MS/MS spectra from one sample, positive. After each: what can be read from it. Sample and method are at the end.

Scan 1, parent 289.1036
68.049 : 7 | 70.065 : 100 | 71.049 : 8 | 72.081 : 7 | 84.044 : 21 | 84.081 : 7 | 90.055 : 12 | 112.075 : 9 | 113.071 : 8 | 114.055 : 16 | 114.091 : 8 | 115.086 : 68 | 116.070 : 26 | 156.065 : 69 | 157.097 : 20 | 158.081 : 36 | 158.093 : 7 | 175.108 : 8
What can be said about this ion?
Tentative composition C11H17N2O7+. Another ion of the same compound would help confirm this. It comes off at 1.1 min.
Fragment ions: m/z 175.108 C7H15N2O3+ | m/z 158.081 C7H12NO3+ | m/z 157.097 C7H13N2O2+ | m/z 156.065 C7H10NO3+ | m/z 116.070 C5H10NO2+ | m/z 115.086 C5H11N2O+ | m/z 114.091 C6H12NO+ | m/z 114.055 C5H8NO2+ | m/z 113.071 C5H9N2O+ | m/z 112.075 C6H10NO+ | m/z 90.055 C3H8NO2+ | m/z 84.081 C5H10N+ | m/z 84.044 C4H6NO+ | m/z 72.081 C4H10N+ | m/z 71.049 C4H7O+ | m/z 70.065 C4H8N+ | m/z 68.049 C4H6N+

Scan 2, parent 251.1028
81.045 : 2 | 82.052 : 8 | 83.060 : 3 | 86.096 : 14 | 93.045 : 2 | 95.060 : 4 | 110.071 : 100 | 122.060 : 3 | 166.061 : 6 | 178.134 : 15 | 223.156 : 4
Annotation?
Tentative composition C12H15N2O4+. Another ion of the same compound would help confirm this. It comes off at 0.9 min.

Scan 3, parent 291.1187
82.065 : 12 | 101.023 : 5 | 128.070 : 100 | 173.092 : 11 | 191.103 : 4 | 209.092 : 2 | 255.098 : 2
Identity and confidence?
Tentatively N-succinyl-LL-2,6-diaminopimelic acid, NC(CCCC(NC(=O)CCC(=O)O)C(=O)O)C(=O)O (C11H18N2O7, [M+H]+). It comes off at 0.9 min.
Structure candidates for C11H18N2O7 [M+H]+, most likely first: N-succinyl-LL-2,6-diaminopimelic acid, NC(CCCC(NC(=O)CCC(=O)O)C(=O)O)C(=O)O, p=0.68 | other, p=0.32
Fragment ions: m/z 191.103 C7H15N2O4+ | m/z 173.092 C7H13N2O3+ | m/z 128.070 C6H10NO2+ | m/z 101.023 C4H5O3+ | m/z 82.065 C5H8N+

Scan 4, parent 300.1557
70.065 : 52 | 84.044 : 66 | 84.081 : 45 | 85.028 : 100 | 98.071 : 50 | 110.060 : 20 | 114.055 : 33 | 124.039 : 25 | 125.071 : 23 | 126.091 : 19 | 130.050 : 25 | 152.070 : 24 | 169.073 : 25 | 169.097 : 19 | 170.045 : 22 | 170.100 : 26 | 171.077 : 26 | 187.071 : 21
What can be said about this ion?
Tentative composition C13H22N3O5+. Another ion of the same compound would help confirm this. It comes off at 0.9 min.
Fragment ions: m/z 187.071 C7H11N2O4+ | m/z 171.077 C7H11N2O3+ | m/z 170.045 C7H8NO4+ | m/z 169.097 C8H13N2O2+ | m/z 169.073 C8H11NO3+• | m/z 152.070 C8H10NO2+ | m/z 130.050 C5H8NO3+ | m/z 126.091 C7H12NO+ | m/z 125.071 C6H9N2O+ | m/z 124.039 C6H6NO2+ | m/z 114.055 C5H8NO2+ | m/z 110.060 C6H8NO+ | m/z 98.071 C4H8N3+ | m/z 85.028 C4H5O2+ | m/z 84.081 C5H10N+ | m/z 84.044 C4H6NO+ | m/z 70.065 C4H8N+

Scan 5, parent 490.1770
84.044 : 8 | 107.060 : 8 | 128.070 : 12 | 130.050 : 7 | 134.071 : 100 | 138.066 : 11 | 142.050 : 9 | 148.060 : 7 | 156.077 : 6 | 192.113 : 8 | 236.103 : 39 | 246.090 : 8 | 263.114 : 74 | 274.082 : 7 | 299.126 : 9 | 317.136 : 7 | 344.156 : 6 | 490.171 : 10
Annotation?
Fragments with one fitting formula: 148.060 C5H10NO4+, 142.050 C6H8NO3+, 138.066 C6H8N3O+, 134.071 C7H8N3+, 130.050 C5H8NO3+, 128.070 C6H10NO2+, 107.060 C6H7N2+, 84.044 C4H6NO+. No formula scored well. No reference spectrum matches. It comes off at 0.8 min.

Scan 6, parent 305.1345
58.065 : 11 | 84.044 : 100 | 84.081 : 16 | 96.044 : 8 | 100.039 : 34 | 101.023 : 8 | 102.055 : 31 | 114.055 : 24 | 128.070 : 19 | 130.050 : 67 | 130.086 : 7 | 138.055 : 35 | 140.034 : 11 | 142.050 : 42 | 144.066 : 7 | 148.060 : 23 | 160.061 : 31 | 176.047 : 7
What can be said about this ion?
Likely formula C12H20N2O7 ([M+H]+, ion C12H21N2O7+). It comes off at 1.1 min.
Structure candidates for C12H20N2O7 [M+H]+, most likely first: CC(C)C(NC(=O)CNC(CCC(=O)O)C(=O)O)C(=O)O, p=0.07 | CC(C)C(NCC(=O)NC(CCC(=O)O)C(=O)O)C(=O)O, p=0.04 | other, p=0.89
Fragment ions: m/z 160.061 C6H10NO4+ | m/z 148.060 C5H10NO4+ | m/z 144.066 C6H10NO3+ | m/z 142.050 C6H8NO3+ | m/z 140.034 C6H6NO3+ | m/z 138.055 C7H8NO2+ | m/z 130.086 C6H12NO2+ | m/z 130.050 C5H8NO3+ | m/z 128.070 C6H10NO2+ | m/z 114.055 C5H8NO2+ | m/z 102.055 C4H8NO2+ | m/z 101.023 C4H5O3+ | m/z 100.039 C4H6NO2+ | m/z 96.044 C5H6NO+ | m/z 84.081 C5H10N+ | m/z 84.044 C4H6NO+ | m/z 58.065 C3H8N+

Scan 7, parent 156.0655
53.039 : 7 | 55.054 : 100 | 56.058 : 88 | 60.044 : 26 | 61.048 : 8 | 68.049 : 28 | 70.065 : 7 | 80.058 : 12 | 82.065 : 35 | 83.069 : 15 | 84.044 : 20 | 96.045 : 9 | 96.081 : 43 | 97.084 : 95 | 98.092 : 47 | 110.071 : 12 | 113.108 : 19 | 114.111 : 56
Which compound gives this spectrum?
The ion is C7H10NO3+. Possibly formed in the source. Some main peaks are unassigned, so the spectrum may be mixed. It comes off at 0.9 min.

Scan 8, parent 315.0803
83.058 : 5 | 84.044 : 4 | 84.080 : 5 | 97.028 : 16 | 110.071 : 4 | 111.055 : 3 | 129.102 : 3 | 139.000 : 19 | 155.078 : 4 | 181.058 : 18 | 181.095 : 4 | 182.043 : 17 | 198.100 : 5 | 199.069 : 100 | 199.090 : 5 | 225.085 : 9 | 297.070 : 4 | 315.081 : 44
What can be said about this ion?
[M+Na]+ of C10H16N2O8, probably EDDS, O=C(O)CC(NCCNC(CC(=O)O)C(=O)O)C(=O)O. It comes off at 0.8 min.
Structure candidates for C10H16N2O8 [M+Na]+, most likely first: EDDS, O=C(O)CC(NCCNC(CC(=O)O)C(=O)O)C(=O)O, p=0.80 | C=C(OO)C(NCCNC(CC(=O)O)C(=O)O)C(=O)O, p=0.04 | CC(NC(CC(=O)O)C(=O)O)NC(CC(=O)O)C(=O)O, p=0.03 | other, p=0.13
Fragment ions: m/z 315.081 C10H16N2NaO8+ (precursor) | m/z 225.085 C8H14N2NaO4+ (loss of C2H2O4) | m/z 199.069 C6H12N2NaO4+ | m/z 182.043 C6H9NNaO4+ | m/z 181.058 C6H10N2NaO3+ | m/z 139.000 C4H4NaO4+ | m/z 97.028 C5H5O2+ | m/z 84.080 C5H10N+ | m/z 83.058 C2H8N2Na+

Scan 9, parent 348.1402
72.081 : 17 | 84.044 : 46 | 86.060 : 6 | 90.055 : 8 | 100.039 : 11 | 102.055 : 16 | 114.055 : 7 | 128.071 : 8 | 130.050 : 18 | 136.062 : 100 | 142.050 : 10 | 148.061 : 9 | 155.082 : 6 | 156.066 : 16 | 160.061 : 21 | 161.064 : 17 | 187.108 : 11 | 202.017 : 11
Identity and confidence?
Tentative composition C13H22N3O8+. It comes off at 1.1 min.
Structure candidates for C13H21N3O8 [M+H]+, most likely first: CC(NC(=O)CCC(NC(=O)CCC(N)C(=O)O)C(=O)O)C(=O)O, p=0.14 | CC(NC(=O)CCC(N)C(=O)O)C(=O)NC(CCC(=O)O)C(=O)O (in silico), p=0.06 | other, p=0.80
Fragment ions: m/z 187.108 C8H15N2O3+ | m/z 160.061 C6H10NO4+ | m/z 156.066 C7H10NO3+ | m/z 155.082 C7H11N2O2+ | m/z 148.061 C5H10NO4+ | m/z 142.050 C6H8NO3+ | m/z 130.050 C5H8NO3+ | m/z 128.071 C6H10NO2+ | m/z 114.055 C5H8NO2+ | m/z 102.055 C4H8NO2+ | m/z 100.039 C4H6NO2+ | m/z 90.055 C3H8NO2+ | m/z 86.060 C4H8NO+ | m/z 84.044 C4H6NO+ | m/z 72.081 C4H10N+

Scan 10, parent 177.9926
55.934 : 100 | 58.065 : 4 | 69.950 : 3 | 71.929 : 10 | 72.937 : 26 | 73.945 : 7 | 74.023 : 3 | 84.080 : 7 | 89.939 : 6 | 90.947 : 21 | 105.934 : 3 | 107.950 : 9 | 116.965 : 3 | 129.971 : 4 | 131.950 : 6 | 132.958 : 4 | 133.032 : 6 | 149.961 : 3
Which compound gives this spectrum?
Likely inorganic or metal-containing ion. It comes off at 1.0 min.

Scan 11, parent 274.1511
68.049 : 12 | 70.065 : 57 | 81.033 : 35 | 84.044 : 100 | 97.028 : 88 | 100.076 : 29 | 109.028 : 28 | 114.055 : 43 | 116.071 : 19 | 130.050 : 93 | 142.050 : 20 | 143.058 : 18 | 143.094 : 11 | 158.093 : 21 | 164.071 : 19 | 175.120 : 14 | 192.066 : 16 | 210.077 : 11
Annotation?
Fragments with one fitting formula: 158.093 C6H12N3O2+, 116.071 C5H10NO2+, 114.055 C5H8NO2+, 109.028 C6H5O2+, 100.076 C5H10NO+, 97.028 C5H5O2+, 84.044 C4H6NO+, 81.033 C5H5O+, 70.065 C4H8N+, 68.049 C4H6N+. No formula scored well. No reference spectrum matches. It comes off at 0.9 min.

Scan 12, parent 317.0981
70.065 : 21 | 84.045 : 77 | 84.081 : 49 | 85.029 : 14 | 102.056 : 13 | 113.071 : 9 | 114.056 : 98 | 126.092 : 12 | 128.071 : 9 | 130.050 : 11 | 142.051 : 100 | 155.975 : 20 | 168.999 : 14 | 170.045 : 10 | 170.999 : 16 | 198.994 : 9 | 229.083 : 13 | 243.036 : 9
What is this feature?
Likely formula C12H16N2O8 ([M+H]+, ion C12H17N2O8+). It comes off at 1.1 min.
Structure candidates for C12H16N2O8 [M+H]+, most likely first: O=C(O)CCC(NC(=O)CN1C(=O)CCC1C(=O)O)C(=O)O (in silico), p=0.16 | O=C(O)CCC(NC(=O)C1CCC(=O)N1CC(=O)O)C(=O)O (in silico), p=0.04 | other, p=0.80
Fragment ions: m/z 170.045 C7H8NO4+ | m/z 130.050 C5H8NO3+ | m/z 128.071 C6H10NO2+ | m/z 126.092 C7H12NO+ | m/z 114.056 C5H8NO2+ | m/z 113.071 C5H9N2O+ | m/z 102.056 C4H8NO2+ | m/z 85.029 C4H5O2+ | m/z 84.081 C5H10N+ | m/z 84.045 C4H6NO+ | m/z 70.065 C4H8N+

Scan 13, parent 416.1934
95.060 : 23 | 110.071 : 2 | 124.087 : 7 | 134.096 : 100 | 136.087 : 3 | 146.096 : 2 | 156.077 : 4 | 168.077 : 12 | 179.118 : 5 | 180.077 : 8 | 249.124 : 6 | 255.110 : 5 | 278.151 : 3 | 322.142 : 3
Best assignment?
Tentative composition C20H26N5O5+. It comes off at 1.1 min.
Fragment ions: m/z 249.124 C13H17N2O3+ | m/z 180.077 C8H10N3O2+ | m/z 179.118 C10H15N2O+ | m/z 168.077 C7H10N3O2+ | m/z 156.077 C6H10N3O2+ | m/z 134.096 C9H12N+ | m/z 124.087 C6H10N3+ | m/z 95.060 C5H7N2+

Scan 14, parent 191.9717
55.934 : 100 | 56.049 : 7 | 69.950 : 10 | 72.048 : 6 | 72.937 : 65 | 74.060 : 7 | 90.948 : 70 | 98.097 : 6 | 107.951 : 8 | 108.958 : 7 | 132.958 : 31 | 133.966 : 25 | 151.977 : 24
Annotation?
Likely inorganic or metal-containing ion. It comes off at 1.0 min.

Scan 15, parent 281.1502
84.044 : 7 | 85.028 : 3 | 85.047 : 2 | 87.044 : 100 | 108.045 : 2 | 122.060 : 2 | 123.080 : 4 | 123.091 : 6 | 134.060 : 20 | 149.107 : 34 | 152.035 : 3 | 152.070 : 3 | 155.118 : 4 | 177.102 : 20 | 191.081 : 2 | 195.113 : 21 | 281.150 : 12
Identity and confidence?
Neutral losses: C5H8O4 to 149.107. Ranked ion formulas (unconfirmed): C14H21N2O4+ (score 0.77, explains 93%). If right, neutral C14H20N2O4, [M+H]+. Under C14H21N2O4+: fragments: 195.113 C10H15N2O2+, 177.102 C10H13N2O+, 155.118 C8H15N2O+, 149.107 C9H13N2+, 134.060 C8H8NO+, 123.091 C7H11N2+, 123.080 C8H11O+, 87.044 C4H7O2+, 84.044 C4H6NO+. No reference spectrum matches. It comes off at 0.9 min.

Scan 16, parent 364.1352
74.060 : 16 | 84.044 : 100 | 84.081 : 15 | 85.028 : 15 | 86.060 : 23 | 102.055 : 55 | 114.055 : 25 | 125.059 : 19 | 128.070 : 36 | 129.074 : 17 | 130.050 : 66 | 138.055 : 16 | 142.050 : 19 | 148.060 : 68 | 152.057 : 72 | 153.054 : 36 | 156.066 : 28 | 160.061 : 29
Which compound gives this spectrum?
Tentative composition C13H22N3O9+. It comes off at 1.1 min.
Structure candidates for C13H21N3O9 [M+H]+, most likely first: Ser-Glu-Glu, NC(CO)C(=O)NC(CCC(=O)O)C(=O)NC(CCC(=O)O)C(=O)O, p=0.08 | Asp-Thr-Glu, CC(O)C(NC(=O)C(N)CC(=O)O)C(=O)NC(CCC(=O)O)C(=O)O, p=0.07 | Thr-Asp-Glu, CC(O)C(N)C(=O)NC(CC(=O)O)C(=O)NC(CCC(=O)O)C(=O)O, p=0.05 | CC(O)C(NC(=O)C(CO)NC=O)C(=O)NC(CCC(=O)O)C(=O)O (in silico), p=0.04 | other, p=0.76
Fragment ions: m/z 160.061 C6H10NO4+ | m/z 156.066 C7H10NO3+ | m/z 153.054 C8H9O3+ | m/z 148.060 C5H10NO4+ | m/z 142.050 C6H8NO3+ | m/z 138.055 C7H8NO2+ | m/z 130.050 C5H8NO3+ | m/z 128.070 C6H10NO2+ | m/z 125.059 C7H9O2+ | m/z 114.055 C5H8NO2+ | m/z 102.055 C4H8NO2+ | m/z 86.060 C4H8NO+ | m/z 85.028 C4H5O2+ | m/z 84.081 C5H10N+ | m/z 84.044 C4H6NO+ | m/z 74.060 C3H8NO+

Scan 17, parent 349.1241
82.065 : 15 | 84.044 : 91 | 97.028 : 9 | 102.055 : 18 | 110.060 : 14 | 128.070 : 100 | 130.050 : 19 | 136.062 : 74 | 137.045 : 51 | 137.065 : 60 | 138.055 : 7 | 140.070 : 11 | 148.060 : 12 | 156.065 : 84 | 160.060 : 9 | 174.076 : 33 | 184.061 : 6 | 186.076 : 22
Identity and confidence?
Likely formula C13H20N2O9 ([M+H]+, ion C13H21N2O9+). It comes off at 1.1 min.
Fragment ions: m/z 186.076 C8H12NO4+ | m/z 184.061 C8H10NO4+ | m/z 174.076 C7H12NO4+ | m/z 160.060 C6H10NO4+ | m/z 156.065 C7H10NO3+ | m/z 148.060 C5H10NO4+ | m/z 140.070 C7H10NO2+ | m/z 138.055 C7H8NO2+ | m/z 130.050 C5H8NO3+ | m/z 128.070 C6H10NO2+ | m/z 110.060 C6H8NO+ | m/z 102.055 C4H8NO2+ | m/z 97.028 C5H5O2+ | m/z 84.044 C4H6NO+ | m/z 82.065 C5H8N+

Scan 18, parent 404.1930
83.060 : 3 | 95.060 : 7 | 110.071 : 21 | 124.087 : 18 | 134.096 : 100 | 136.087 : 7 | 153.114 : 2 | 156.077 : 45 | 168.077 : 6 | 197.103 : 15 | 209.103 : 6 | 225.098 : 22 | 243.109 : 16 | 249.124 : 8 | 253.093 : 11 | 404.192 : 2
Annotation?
Tentatively CNC(Cc1ccccc1)C(=O)NC(CNC(Cc1c[nH]cn1)C(=O)O)C(=O)O or a related isomer (C19H25N5O5, [M+H]+). It comes off at 0.9 min.
Structure candidates for C19H25N5O5 [M+H]+, most likely first: CNC(Cc1ccccc1)C(=O)NC(CNC(Cc1c[nH]cn1)C(=O)O)C(=O)O, p=0.68 | other, p=0.32
Fragment ions: m/z 404.192 C19H26N5O5+ (precursor) | m/z 253.093 C10H13N4O4+ | m/z 249.124 C13H17N2O3+ | m/z 243.109 C9H15N4O4+ | m/z 225.098 C9H13N4O3+ | m/z 209.103 C9H13N4O2+ | m/z 197.103 C8H13N4O2+ | m/z 168.077 C7H10N3O2+ | m/z 156.077 C6H10N3O2+ | m/z 136.087 C7H10N3+ | m/z 134.096 C9H12N+ | m/z 124.087 C6H10N3+ | m/z 110.071 C5H8N3+ | m/z 95.060 C5H7N2+

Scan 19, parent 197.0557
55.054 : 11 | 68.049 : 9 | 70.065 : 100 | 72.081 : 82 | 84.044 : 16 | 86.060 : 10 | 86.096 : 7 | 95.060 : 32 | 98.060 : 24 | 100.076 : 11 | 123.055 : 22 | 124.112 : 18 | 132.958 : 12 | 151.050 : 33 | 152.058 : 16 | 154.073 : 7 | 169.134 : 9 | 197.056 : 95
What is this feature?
The ion is C8H9N2O4+. A better scan would help confirm this. It comes off at 1.1 min.

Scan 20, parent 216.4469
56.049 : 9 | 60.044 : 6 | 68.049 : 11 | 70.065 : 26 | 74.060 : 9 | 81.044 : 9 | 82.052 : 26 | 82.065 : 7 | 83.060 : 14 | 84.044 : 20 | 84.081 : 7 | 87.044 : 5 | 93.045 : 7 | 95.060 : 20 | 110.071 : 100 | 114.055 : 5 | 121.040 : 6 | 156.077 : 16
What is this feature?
No formula scored well. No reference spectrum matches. It comes off at 1.1 min.

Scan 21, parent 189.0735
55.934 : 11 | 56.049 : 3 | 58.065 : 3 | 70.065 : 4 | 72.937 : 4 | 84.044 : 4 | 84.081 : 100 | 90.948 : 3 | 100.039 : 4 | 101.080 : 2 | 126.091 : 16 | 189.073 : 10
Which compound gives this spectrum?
Fragments with one fitting formula: 84.081 C5H10N+. No formula scored well. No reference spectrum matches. It comes off at 1.1 min.

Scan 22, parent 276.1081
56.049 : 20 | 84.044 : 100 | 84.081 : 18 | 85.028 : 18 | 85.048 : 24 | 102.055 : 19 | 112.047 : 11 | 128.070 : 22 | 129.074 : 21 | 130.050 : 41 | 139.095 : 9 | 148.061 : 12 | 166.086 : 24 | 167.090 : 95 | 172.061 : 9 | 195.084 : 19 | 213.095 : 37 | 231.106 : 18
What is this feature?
Likely formula C11H17NO7 ([M+H]+, ion C11H18NO7+). It comes off at 1.1 min.
Structure candidates for C11H17NO7 [M+H]+, most likely first: 2-[[(4R)-4-carboxypentanoyl]amino]pentanedioic acid, CC(CCC(=O)NC(CCC(=O)O)C(=O)O)C(=O)O, p=0.06 | 2-(5-carboxypentanoylamino)pentanedioic acid, O=C(O)CCCCC(=O)NC(CCC(=O)O)C(=O)O (in silico), p=0.05 | other, p=0.89
Fragment ions: m/z 172.061 C7H10NO4+ | m/z 166.086 C9H12NO2+ | m/z 148.061 C5H10NO4+ | m/z 130.050 C5H8NO3+ | m/z 128.070 C6H10NO2+ | m/z 102.055 C4H8NO2+ | m/z 85.028 C4H5O2+ | m/z 84.081 C5H10N+ | m/z 84.044 C4H6NO+ | m/z 56.049 C3H6N+

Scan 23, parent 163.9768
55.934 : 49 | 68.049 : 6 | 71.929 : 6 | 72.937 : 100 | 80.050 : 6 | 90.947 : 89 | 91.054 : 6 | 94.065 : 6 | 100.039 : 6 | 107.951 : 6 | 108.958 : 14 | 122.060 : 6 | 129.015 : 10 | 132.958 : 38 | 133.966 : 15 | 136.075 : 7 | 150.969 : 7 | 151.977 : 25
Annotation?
Likely inorganic or metal-containing ion. It comes off at 1.0 min.

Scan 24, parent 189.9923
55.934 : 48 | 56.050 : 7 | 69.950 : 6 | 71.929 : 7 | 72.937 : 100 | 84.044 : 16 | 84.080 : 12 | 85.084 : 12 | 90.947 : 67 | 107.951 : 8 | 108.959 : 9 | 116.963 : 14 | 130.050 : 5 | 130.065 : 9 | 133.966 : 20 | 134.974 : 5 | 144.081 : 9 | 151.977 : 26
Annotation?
Likely inorganic or metal-containing ion. It comes off at 1.0 min.

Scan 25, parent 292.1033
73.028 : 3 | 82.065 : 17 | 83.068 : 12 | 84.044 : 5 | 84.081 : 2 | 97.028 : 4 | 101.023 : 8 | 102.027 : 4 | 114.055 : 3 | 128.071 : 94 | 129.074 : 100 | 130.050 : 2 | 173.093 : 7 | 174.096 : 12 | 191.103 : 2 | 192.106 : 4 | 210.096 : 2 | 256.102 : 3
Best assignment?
The ion is C11H18NO8+. A better scan would help confirm this. It comes off at 0.8 min.

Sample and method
Sample origin: Amycolatopsis japonicum
Acquired on: Orbitrap ID-X
Preparation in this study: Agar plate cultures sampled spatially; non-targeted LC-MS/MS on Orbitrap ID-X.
Setting: agar plate
Dataset: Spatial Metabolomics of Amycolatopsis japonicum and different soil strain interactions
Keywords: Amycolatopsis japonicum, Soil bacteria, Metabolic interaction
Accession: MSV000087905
